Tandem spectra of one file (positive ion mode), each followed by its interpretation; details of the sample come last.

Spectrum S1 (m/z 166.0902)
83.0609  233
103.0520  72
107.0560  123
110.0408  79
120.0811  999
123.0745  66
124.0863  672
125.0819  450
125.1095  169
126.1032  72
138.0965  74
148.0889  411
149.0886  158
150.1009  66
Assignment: Tentative composition C6H16NO2S+. A better scan would help confirm this. RT = 599 s

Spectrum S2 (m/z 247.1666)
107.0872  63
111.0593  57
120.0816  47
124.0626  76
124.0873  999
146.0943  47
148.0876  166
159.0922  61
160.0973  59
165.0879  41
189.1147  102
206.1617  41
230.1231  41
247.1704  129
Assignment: Tentative composition C12H19N6+. RT = 600 s.
Peaks:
- m/z 120.0816 C8H10N+
- m/z 124.0873 C6H10N3+
- m/z 148.0876 C8H10N3+
- m/z 159.0922 C10H11N2+
- m/z 165.0879 C6H9N6+
- m/z 189.1147 C10H13N4+

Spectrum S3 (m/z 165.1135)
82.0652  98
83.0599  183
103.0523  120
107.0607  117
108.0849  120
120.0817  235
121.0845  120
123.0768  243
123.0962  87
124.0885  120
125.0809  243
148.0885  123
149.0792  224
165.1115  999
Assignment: The ion at 83.0599 would be the monomer if this is a proton-bound dimer. Fragments with one fitting formula: 120.0817 C8H10N+, 82.0652 C5H8N+. Commonly read as 120.0817 (phenylalanine immonium), though other structures fit. RT = 600 s

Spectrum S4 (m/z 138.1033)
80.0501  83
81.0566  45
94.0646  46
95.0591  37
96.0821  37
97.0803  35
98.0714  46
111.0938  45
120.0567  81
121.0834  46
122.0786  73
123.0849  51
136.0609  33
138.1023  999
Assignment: Tentative composition C7H12N3+. RT = 600 s

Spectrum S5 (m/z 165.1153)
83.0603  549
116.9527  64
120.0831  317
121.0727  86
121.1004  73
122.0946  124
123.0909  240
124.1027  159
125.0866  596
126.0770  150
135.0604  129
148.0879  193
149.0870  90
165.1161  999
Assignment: The ion at 83.0603 would be the monomer if this is a proton-bound dimer. Mass differences fit NH3 to 148.0879. Fragments with one fitting formula: 83.0603 C4H7N2+. RT = 601 s

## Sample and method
Organism listed for the study: Homo sapiens
Mass spectrometer: maXis
Method: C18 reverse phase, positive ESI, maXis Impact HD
Material: culture supernatant
Extract: SPE, 100% methanol elution
Setting: aerobic
Medium: brain heart infusion broth
Study: HMP cultures full set
